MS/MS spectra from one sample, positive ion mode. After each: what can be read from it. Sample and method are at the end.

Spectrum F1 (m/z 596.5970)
596.5995 = 100% (C38H78NO3+ precursor), 312.3260 = 58% (C20H42NO+), 311.2941 = 43%, 578.5867 = 33%, 340.3571 = 15%, 284.2941 = 15%, 88.0762 = 15% (C4H10NO+), 283.2630 = 13% (C18H35O2+), 95.0859 = 11% (C7H11+), 70.0658 = 10% (C4H8N+)
-> Likely the lipid Cer 38:0;O2 (C38H77NO3, [M+H]+). Observed at 976 s.

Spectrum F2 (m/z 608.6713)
608.6709 = 100% (C41H86NO+ precursor), 58.0659 = 30% (C3H8N+), 590.6680 = 5%, 236.2369 = 5%, 296.3305 = 5%, 57.0707 = 4% (C4H9+), 352.3923 = 4%, 250.2528 = 4%, 71.0863 = 3% (C5H11+), 69.0706 = 3% (C5H9+)
-> Ion formula probably C41H86NO+. A better scan would help confirm this. Observed at 976 s.

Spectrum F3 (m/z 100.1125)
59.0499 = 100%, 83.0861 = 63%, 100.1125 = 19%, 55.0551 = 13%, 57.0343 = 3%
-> The ion is C6H14N+. Some main peaks are unassigned, so the spectrum may be mixed. Observed at 977 s.

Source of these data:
Source: Homo sapiens
Instrument: Q-Exactive MS
Study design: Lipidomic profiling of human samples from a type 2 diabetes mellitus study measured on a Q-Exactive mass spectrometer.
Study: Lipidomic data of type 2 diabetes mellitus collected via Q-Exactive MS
